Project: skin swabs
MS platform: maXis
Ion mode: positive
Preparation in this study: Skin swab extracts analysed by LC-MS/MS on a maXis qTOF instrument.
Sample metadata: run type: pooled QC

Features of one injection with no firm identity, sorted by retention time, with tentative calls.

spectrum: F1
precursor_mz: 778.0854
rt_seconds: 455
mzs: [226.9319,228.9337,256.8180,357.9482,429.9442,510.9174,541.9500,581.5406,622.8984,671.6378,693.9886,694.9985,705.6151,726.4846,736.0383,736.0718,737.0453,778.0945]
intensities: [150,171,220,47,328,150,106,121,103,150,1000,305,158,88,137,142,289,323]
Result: Precursor loses C2H2O to 736.0718, C3H6 to 736.0383.

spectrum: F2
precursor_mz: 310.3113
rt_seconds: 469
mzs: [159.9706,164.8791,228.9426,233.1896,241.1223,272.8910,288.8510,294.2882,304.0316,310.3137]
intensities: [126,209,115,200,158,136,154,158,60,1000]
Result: Best ion formula, uncertain: C20H40NO+. A better scan would help confirm this.

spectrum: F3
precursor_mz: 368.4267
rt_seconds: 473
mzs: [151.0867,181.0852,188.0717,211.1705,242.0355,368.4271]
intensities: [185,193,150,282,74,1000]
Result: Best ion formula, uncertain: C25H54N+. A better scan would help confirm this.

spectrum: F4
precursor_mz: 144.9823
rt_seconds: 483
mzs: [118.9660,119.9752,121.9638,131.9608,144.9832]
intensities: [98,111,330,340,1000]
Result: Best ion formula, uncertain: C5H2N2NaS+.

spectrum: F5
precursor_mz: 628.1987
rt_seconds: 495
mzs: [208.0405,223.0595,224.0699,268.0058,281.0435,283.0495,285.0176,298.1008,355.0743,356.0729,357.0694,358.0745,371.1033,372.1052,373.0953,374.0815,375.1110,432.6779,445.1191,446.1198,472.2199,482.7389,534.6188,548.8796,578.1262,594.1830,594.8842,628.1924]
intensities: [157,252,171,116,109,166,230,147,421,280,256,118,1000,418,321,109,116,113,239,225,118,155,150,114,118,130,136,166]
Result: Likely siloxane background ion. A better scan would help confirm this. Confidence 0.87.

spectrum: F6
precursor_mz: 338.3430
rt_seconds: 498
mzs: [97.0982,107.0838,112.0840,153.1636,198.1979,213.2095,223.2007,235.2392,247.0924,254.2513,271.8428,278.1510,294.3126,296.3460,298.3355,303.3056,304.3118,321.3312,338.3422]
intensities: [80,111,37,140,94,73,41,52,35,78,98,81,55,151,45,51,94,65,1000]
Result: A weak lead: FA 22:1 amide, C22H43NO, [M+H]+. A better scan would help confirm this. Confidence 0.67.
Annotated peaks: 107.0838 C8H11+ | 153.1636 C11H21+ | 235.2392 C17H31+ | 294.3126 C20H40N+ (C2H4O lost) | 303.3056 C22H39+ (H2O + NH3 lost) | 338.3422 precursor

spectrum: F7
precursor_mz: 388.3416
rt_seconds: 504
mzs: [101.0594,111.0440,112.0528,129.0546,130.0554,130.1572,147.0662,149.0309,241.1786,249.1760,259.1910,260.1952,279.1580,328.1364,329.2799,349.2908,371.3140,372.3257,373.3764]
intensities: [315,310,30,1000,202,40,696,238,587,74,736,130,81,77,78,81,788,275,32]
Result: Likely Di(2-ethylhexyl) adipate, CCCCC(CC)COC(=O)CCCCC(=O)OCC(CC)CCCC (C22H42O4, [M+NH4]+). Class: Fatty Acyls. Confidence 0.81.
Chance of each structure for C22H42O4 [M+NH4]+: Di(2-ethylhexyl) adipate, CCCCC(CC)COC(=O)CCCCC(=O)OCC(CC)CCCC (81%) | Dioctyl adipate, CCCCCCCCOC(=O)CCCCC(=O)OCCCCCCCC (7%) | not listed (12%)
Annotated peaks: 101.0594 C5H9O2+ | 111.0440 C6H7O2+ | 129.0546 C6H9O3+ | 147.0662 C6H11O4+ | 259.1910 C14H27O4+ from *OC(=O)CCCCC(=O)OCC(CC)CCCC | 371.3140 C22H43O4+ (NH3 lost)

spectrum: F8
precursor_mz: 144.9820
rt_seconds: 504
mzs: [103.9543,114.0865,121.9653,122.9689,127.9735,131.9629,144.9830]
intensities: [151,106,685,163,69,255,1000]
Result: Likely inorganic or metal-containing ion. Confidence 0.80.

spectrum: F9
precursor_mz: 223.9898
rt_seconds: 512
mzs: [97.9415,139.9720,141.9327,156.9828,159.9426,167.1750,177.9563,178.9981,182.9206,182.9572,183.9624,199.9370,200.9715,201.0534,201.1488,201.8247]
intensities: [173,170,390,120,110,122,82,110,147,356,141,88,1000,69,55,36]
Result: Likely inorganic or metal-containing ion. A better scan would help confirm this. Confidence 0.75.

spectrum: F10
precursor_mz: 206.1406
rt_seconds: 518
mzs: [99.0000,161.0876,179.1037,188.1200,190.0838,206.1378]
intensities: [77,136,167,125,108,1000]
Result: Best ion formula, uncertain: C9H20NO4+. A better scan would help confirm this.

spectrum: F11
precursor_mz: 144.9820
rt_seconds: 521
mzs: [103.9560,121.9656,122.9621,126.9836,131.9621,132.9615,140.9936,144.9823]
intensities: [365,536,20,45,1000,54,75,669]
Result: Likely inorganic or metal-containing ion. Confidence 0.80.

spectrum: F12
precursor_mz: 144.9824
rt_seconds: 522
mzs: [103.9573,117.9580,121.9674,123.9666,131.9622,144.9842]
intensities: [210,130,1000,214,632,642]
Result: Likely inorganic or metal-containing ion. Confidence 0.80.

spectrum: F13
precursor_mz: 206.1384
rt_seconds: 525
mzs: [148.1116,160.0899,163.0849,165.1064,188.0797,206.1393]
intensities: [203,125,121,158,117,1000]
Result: The ion is C9H20NO4+. A better scan would help confirm this.

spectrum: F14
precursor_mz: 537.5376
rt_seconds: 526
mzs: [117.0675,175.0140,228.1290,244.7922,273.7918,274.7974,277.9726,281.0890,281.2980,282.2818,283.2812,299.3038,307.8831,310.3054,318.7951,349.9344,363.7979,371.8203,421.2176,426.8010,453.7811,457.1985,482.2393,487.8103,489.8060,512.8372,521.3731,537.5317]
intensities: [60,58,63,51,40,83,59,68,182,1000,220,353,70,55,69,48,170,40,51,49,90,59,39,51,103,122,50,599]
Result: Tentatively N-[2-(hexadecanoylamino)ethyl]hexadecanamide, CCCCCCCCCCCCCCCC(=O)NCCNC(=O)CCCCCCCCCCCCCCC or a related isomer (C34H68N2O2, [M+H]+). Class: Fatty Acyls. A better scan would help confirm this. Confidence 0.63.
Chance of each structure for C34H68N2O2 [M+H]+: N-[2-(hexadecanoylamino)ethyl]hexadecanamide, CCCCCCCCCCCCCCCC(=O)NCCNC(=O)CCCCCCCCCCCCCCC (63%) | not listed (37%)
Annotated peaks: 117.0675 C4H9N2O2+ | 281.2980 C18H37N2+ | 282.2818 C18H36NO+ | 299.3038 C18H39N2O+ | 537.5317 precursor

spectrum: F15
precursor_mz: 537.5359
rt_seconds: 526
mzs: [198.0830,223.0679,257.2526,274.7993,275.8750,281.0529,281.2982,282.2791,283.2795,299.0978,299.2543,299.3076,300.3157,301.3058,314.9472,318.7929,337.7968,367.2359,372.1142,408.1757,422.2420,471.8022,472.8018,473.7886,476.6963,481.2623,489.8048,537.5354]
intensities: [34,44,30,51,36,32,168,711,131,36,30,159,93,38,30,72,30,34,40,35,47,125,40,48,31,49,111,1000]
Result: Best ion formula, uncertain: C34H69N2O2+. Confidence 0.58.
Chance of each structure for C34H68N2O2 [M+H]+: N-[2-(hexadecanoylamino)ethyl]hexadecanamide, CCCCCCCCCCCCCCCC(=O)NCCNC(=O)CCCCCCCCCCCCCCC (39%) | not listed (61%)
Annotated peaks: 282.2791 C18H36NO+ | 299.3076 C18H39N2O+ | 537.5354 precursor

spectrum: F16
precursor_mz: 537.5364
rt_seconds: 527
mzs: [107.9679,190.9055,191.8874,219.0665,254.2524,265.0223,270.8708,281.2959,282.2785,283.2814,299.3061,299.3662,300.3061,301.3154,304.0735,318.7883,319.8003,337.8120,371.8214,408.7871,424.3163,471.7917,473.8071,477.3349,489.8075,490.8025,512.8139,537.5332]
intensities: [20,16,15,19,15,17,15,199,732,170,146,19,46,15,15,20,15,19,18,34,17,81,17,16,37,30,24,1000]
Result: Tentatively N-[2-(hexadecanoylamino)ethyl]hexadecanamide, CCCCCCCCCCCCCCCC(=O)NCCNC(=O)CCCCCCCCCCCCCCC or a related isomer (C34H68N2O2, [M+H]+). Class: Fatty Acyls. A better scan would help confirm this. Confidence 0.63.
Chance of each structure for C34H68N2O2 [M+H]+: N-[2-(hexadecanoylamino)ethyl]hexadecanamide, CCCCCCCCCCCCCCCC(=O)NCCNC(=O)CCCCCCCCCCCCCCC (63%) | not listed (37%)
Annotated peaks: 281.2959 C18H37N2+ | 282.2785 C18H36NO+ | 299.3061 C18H39N2O+ | 537.5332 precursor

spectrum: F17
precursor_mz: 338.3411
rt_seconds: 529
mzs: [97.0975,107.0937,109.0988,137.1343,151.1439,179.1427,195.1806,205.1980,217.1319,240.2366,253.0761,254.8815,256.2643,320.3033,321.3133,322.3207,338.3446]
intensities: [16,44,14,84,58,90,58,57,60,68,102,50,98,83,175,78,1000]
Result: Likely formula C22H43NO ([M+H]+, ion C22H44NO+).

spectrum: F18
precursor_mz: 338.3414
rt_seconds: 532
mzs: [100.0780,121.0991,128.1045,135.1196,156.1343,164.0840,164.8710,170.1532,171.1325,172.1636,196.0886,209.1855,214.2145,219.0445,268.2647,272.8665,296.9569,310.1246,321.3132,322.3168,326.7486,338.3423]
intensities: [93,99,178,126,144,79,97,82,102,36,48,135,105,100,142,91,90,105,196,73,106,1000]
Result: Best ion formula, uncertain: C22H44NO+.

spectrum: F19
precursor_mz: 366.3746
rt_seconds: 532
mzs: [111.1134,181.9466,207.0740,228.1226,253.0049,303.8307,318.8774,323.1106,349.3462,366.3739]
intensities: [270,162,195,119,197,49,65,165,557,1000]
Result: Best ion formula, uncertain: C24H48NO+.
